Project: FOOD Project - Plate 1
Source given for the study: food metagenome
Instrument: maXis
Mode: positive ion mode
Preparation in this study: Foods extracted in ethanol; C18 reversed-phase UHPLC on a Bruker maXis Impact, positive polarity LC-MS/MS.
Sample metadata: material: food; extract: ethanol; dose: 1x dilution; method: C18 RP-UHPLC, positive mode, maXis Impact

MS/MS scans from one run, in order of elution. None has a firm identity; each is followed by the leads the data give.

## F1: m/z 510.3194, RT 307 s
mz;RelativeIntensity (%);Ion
86.097;6;C5H12N+
104.109;19;
125.002;5;
184.074;100;C5H15NO4P+
185.080;5;C9H13O4+
250.176;6;
492.312;23;C24H47NO7P+
493.315;9;
Result: Tentatively the lipid LPC 16:1;O (C24H48NO8P, [M+H]+). Estimated probability 0.94.

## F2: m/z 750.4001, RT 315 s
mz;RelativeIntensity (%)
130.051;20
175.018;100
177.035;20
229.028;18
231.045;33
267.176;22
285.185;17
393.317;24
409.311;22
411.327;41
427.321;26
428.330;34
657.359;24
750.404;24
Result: Low-mass fragments fit 130.051 C5H8NO3+.

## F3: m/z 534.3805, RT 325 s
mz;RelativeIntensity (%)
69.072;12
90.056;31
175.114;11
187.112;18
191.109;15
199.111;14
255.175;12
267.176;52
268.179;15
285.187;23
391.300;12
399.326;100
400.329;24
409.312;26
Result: Not annotated.

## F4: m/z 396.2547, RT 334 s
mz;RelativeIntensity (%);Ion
202.113;5;
212.110;26;
226.123;5;C15H16NO+
256.102;9;
294.189;6;
352.191;6;C22H26NO3+
352.265;100;C24H34NO+
353.267;31;
396.257;41;C25H34NO3+ (precursor)
Result: Best ion formula, uncertain: C25H34NO3+. Estimated probability 0.82.

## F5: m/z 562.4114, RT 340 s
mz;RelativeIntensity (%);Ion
72.082;20;
118.086;100;C5H12NO2+
173.097;7;C12H13O+
175.114;12;
187.112;14;C13H15O+
191.108;14;C12H15O2+
199.113;12;C14H15O+
255.176;9;C18H23O+
267.176;37;C19H23O+
285.187;15;C19H25O2+
391.302;12;
399.328;43;C27H43O2+
400.332;8;
409.312;10;
Result: Best ion formula, uncertain: C33H56NO6+. Estimated probability 0.59.

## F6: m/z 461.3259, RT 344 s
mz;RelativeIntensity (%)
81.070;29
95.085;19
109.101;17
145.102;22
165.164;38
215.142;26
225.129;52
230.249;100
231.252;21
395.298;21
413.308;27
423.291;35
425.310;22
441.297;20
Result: Low-mass fragments fit 165.164 C12H21+, 145.102 C11H13+, 109.101 C8H13+, 95.085 C7H11+, 81.070 C6H9+.

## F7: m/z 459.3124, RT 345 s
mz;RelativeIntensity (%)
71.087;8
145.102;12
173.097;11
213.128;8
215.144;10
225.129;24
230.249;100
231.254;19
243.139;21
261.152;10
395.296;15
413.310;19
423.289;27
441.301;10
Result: Composition C28H43O5+; not identified further.

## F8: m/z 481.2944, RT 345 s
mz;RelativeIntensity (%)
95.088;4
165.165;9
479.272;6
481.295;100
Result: Best ion formula, uncertain: C28H42NaO5+. Another ion of the same compound would help confirm this.

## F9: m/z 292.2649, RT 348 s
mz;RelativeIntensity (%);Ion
69.071;10;
93.071;9;C7H9+
95.086;9;C7H11+
105.070;8;C8H9+
107.086;13;C8H11+
131.086;10;C10H11+
133.102;24;C10H13+
145.102;8;C11H13+
149.126;11;
150.128;17;C10H16N+
159.119;8;
187.149;14;
274.255;18;
292.264;100;C19H34NO+ (precursor)
Result: Likely formula C19H33NO ([M+H]+, ion C19H34NO+). Estimated probability 0.81.

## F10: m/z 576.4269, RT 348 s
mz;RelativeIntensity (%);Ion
86.097;35;C5H12N+
132.103;100;C6H14NO2+
133.103;6;
173.098;7;
187.112;7;C13H15O+
191.108;6;C12H15O2+
255.176;7;C18H23O+
267.175;24;C19H23O+
285.190;12;
391.301;7;
399.329;22;C27H43O2+
400.333;6;
409.309;8;
574.353;10;
Result: Best ion formula, uncertain: C34H58NO6+. Estimated probability 0.77.

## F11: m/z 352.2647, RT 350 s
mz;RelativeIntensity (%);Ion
212.109;11;C14H14NO+
213.113;2;
214.118;1;
226.126;3;
227.128;1;
294.187;2;C20H24NO+
295.199;1;
352.265;100;C24H34NO+ (precursor)
Result: Best ion formula, uncertain: C24H34NO+. Estimated probability 0.80.
Possible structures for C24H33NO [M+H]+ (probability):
- 1-(4-decoxyphenyl)-N-(4-methylphenyl)methanimine, CCCCCCCCCCOc1ccc(C=Nc2ccc(C)cc2)cc1: 21%
- not listed: 79%

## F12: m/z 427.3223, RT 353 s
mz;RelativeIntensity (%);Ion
91.055;5;C7H7+
107.085;12;
119.086;29;C9H11+
123.119;6;
133.066;100;C9H9O+
133.101;8;C10H13+
135.083;15;
157.109;6;
159.119;15;
173.099;6;
201.131;7;
209.131;6;
285.243;14;C17H33O3+
391.294;7;
Result: Best ion formula, uncertain: C28H43O3+. Estimated probability 0.75.
Possible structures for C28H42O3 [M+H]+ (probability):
- C=C(C)C(C)C=CC(C)C1CCC2C1(C)CCC1C23C=CC2(CC(O)CCC12C)OO3: 29%
- COc1ccc(C)c(CCC2C(=O)CCC3(C)C2CC(=O)C3C(C)CCCC(C)C)c1: 4%
- not listed: 67%

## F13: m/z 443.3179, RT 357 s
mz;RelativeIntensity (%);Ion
69.070;12;C5H9+
95.087;19;
145.102;15;C11H13+
157.102;13;C12H13+
197.133;11;C15H17+
255.175;11;C18H23O+
285.186;12;C19H25O2+
315.232;100;C21H31O2+
316.236;17;
381.316;17;C27H41O+
397.308;20;
409.309;14;
427.319;11;
443.319;21;C28H43O4+ (precursor)
Result: Best ion formula, uncertain: C28H43O4+. Estimated probability 0.80.

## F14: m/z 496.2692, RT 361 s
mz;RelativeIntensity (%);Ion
83.086;7;C6H11+
93.072;9;
107.087;6;C8H11+
109.104;7;
121.102;9;C9H13+
123.116;7;C9H15+
149.133;12;C11H17+
171.118;6;C13H15+
179.047;7;C6H12O4P+
184.076;15;C12H10NO+
311.260;100;C19H35O3+
312.262;28;
411.208;6;
479.284;6;
Result: Likely the lipid LPS 16:1 (C22H42NO9P, [M+H]+). Estimated probability 0.73.

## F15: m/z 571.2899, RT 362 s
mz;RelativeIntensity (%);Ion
98.985;5;H4O4P+
155.012;14;C3H8O5P+
173.022;4;
237.223;5;C16H29O+
261.039;3;
311.260;100;C19H35O3+
312.263;22;
Result: Tentatively the lipid LPI 16:1 (C25H47O12P, [M+H]+). Estimated probability 0.63.
